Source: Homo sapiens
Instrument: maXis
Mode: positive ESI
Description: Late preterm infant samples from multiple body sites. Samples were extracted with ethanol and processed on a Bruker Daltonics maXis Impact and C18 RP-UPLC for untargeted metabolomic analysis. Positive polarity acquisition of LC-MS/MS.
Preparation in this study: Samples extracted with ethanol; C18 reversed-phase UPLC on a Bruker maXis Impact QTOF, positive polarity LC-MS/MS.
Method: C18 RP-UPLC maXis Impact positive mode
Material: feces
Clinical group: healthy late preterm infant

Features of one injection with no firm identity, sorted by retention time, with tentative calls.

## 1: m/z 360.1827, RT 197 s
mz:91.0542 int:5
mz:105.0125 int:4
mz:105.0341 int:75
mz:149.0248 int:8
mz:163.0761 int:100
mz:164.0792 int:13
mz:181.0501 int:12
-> Tentatively Di(propylene glycol) dibenzoate, CC(COCC(C)OC(=O)c1ccccc1)OC(=O)c1ccccc1 (C20H22O5, [M+NH4]+). (p = 0.62).
Structure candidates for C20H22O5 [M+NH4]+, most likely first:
0.62 Di(propylene glycol) dibenzoate, CC(COCC(C)OC(=O)c1ccccc1)OC(=O)c1ccccc1
0.14 2-(2-benzoyloxypropoxy)propyl benzoate, CC(COC(=O)c1ccccc1)OCC(C)OC(=O)c1ccccc1
0.06 2-(1-benzoyloxypropan-2-yloxy)propyl benzoate, CC(COC(=O)c1ccccc1)OC(C)COC(=O)c1ccccc1
0.04 3-(3-benzoyloxypropoxy)propyl benzoate, O=C(OCCCOCCCOC(=O)c1ccccc1)c1ccccc1
0.14 none of these

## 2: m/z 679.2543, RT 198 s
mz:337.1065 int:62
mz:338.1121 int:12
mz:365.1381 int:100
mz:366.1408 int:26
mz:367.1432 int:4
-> Ion formula probably C38H40NaO10+. This ion alone may not settle the call. (p = 0.83)

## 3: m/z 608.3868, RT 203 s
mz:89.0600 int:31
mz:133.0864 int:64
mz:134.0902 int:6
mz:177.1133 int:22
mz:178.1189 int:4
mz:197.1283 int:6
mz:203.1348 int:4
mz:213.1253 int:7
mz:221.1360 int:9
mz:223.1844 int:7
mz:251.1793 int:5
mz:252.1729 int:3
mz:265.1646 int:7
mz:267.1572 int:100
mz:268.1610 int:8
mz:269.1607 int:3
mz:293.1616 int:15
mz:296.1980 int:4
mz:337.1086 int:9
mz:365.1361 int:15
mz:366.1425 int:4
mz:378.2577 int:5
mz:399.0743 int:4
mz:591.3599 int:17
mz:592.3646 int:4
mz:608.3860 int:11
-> Neutral losses: NH3 to 591.3599. Ion formula C26H58NO14+; adduct and structure open. (p = 1.00)

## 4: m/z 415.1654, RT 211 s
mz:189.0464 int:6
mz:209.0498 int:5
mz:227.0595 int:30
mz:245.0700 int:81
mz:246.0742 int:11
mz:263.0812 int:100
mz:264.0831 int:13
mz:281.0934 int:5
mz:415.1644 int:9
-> Ion formula probably C19H27O10+. May be an in-source fragment. Some main peaks are unassigned, so the spectrum may be mixed.

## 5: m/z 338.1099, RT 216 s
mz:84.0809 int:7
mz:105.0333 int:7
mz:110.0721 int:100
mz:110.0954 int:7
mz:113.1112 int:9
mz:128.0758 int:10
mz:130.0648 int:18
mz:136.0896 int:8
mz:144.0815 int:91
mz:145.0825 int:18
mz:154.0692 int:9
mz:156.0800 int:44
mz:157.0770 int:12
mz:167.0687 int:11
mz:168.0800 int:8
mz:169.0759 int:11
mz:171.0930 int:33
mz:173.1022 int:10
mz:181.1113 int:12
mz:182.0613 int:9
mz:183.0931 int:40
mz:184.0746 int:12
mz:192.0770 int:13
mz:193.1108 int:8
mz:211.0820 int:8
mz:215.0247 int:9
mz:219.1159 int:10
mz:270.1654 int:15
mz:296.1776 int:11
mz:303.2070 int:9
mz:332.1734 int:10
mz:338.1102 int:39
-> Fragments with one fitting formula: 144.0815 C10H10N+, 84.0809 C5H10N+.

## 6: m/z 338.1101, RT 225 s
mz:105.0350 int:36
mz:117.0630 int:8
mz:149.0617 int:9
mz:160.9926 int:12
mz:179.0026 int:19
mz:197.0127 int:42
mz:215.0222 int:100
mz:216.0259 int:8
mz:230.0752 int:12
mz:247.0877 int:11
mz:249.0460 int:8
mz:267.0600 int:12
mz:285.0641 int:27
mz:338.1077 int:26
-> Ion formula probably C18H18NaO5+. The selected precursor is its M+1 isotope peak.

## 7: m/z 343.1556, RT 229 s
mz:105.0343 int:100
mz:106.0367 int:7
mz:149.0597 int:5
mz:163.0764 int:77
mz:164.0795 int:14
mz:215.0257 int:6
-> Tentatively Di(propylene glycol) dibenzoate, CC(COCC(C)OC(=O)c1ccccc1)OC(=O)c1ccccc1 (C20H22O5, [M+H]+). Class: Benzene and substituted derivatives. (p = 0.60).
Structure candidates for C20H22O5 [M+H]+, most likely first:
0.60 Di(propylene glycol) dibenzoate, CC(COCC(C)OC(=O)c1ccccc1)OC(=O)c1ccccc1
0.11 2-(2-benzoyloxypropoxy)propyl benzoate, CC(COC(=O)c1ccccc1)OCC(C)OC(=O)c1ccccc1
0.10 3-(3-benzoyloxypropoxy)propyl benzoate, O=C(OCCCOCCCOC(=O)c1ccccc1)c1ccccc1
0.09 2-(1-benzoyloxypropan-2-yloxy)propyl benzoate, CC(COC(=O)c1ccccc1)OC(C)COC(=O)c1ccccc1
0.10 none of these

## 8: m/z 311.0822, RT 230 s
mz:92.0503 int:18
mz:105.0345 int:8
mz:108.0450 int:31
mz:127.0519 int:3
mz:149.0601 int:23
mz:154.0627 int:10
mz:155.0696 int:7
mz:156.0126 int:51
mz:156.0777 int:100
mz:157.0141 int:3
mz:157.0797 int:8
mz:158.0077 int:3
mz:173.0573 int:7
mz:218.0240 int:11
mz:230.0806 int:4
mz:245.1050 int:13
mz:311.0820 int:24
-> [M+H]+ of C12H14N4O4S, probably Sulfadimethoxine, COc1cc(NS(=O)(=O)c2ccc(N)cc2)nc(OC)n1. (p = 0.78).
Structure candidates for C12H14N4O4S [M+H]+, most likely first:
0.78 Sulfadimethoxine, COc1cc(NS(=O)(=O)c2ccc(N)cc2)nc(OC)n1
0.09 sulphamoprine, COc1cc(OC)nc(NS(=O)(=O)c2ccc(N)cc2)n1
0.05 Sulfadoxine, COc1ncnc(NS(=O)(=O)c2ccc(N)cc2)c1OC
0.08 none of these

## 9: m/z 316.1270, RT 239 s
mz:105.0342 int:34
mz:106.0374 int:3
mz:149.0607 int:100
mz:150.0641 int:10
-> [M+H]+ of C18H18O5, probably Diethylene glycol dibenzoate, O=C(OCCOCCOC(=O)c1ccccc1)c1ccccc1. The selected precursor is its M+1 isotope peak. (p = 0.79)

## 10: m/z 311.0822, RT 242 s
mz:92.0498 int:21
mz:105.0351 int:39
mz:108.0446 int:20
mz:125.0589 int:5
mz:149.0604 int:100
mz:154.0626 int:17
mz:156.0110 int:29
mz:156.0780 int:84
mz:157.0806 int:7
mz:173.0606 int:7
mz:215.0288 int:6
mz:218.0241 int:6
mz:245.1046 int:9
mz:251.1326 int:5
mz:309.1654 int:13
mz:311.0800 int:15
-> Ion formula probably C12H15N4O4S+. (p = 0.60)

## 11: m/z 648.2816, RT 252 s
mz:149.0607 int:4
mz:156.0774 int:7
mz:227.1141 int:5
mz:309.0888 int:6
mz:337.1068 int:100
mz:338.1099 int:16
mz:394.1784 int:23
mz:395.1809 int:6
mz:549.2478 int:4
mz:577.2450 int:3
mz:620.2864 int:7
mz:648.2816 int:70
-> Formula candidates: C31H42N3O12+ 0.20.

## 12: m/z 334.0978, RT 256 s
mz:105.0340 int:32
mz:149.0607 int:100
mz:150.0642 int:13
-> Not annotated.

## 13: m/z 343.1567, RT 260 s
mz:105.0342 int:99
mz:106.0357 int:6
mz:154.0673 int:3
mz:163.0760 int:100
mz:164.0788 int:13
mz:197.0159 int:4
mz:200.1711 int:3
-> Tentatively Di(propylene glycol) dibenzoate, CC(COCC(C)OC(=O)c1ccccc1)OC(=O)c1ccccc1 (C20H22O5, [M+H]+). (p = 0.61).
Structure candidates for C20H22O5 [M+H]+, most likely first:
0.61 Di(propylene glycol) dibenzoate, CC(COCC(C)OC(=O)c1ccccc1)OC(=O)c1ccccc1
0.11 2-(2-benzoyloxypropoxy)propyl benzoate, CC(COC(=O)c1ccccc1)OCC(C)OC(=O)c1ccccc1
0.10 3-(3-benzoyloxypropoxy)propyl benzoate, O=C(OCCCOCCCOC(=O)c1ccccc1)c1ccccc1
0.09 2-(1-benzoyloxypropan-2-yloxy)propyl benzoate, CC(COC(=O)c1ccccc1)OC(C)COC(=O)c1ccccc1
0.09 none of these

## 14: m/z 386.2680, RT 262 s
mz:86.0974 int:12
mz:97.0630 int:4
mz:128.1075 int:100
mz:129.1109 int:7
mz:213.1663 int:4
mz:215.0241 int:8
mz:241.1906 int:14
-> C19H36N3O5+; most likely C19H35N3O5 as [M+H]+. No structure assigned. (p = 0.74)

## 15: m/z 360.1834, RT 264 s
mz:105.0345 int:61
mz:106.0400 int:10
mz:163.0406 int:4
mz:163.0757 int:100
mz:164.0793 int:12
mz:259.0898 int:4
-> Tentatively Di(propylene glycol) dibenzoate, CC(COCC(C)OC(=O)c1ccccc1)OC(=O)c1ccccc1 (C20H22O5, [M+NH4]+). (p = 0.63).
Structure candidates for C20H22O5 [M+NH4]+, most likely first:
0.63 Di(propylene glycol) dibenzoate, CC(COCC(C)OC(=O)c1ccccc1)OC(=O)c1ccccc1
0.14 2-(2-benzoyloxypropoxy)propyl benzoate, CC(COC(=O)c1ccccc1)OCC(C)OC(=O)c1ccccc1
0.06 2-(1-benzoyloxypropan-2-yloxy)propyl benzoate, CC(COC(=O)c1ccccc1)OC(C)COC(=O)c1ccccc1
0.04 3-(3-benzoyloxypropoxy)propyl benzoate, O=C(OCCCOCCCOC(=O)c1ccccc1)c1ccccc1
0.13 none of these

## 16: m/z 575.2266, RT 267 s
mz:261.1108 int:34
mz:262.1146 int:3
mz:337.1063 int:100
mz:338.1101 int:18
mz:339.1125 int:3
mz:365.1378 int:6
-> Ion formula probably C31H36NaO9+. (p = 0.60)
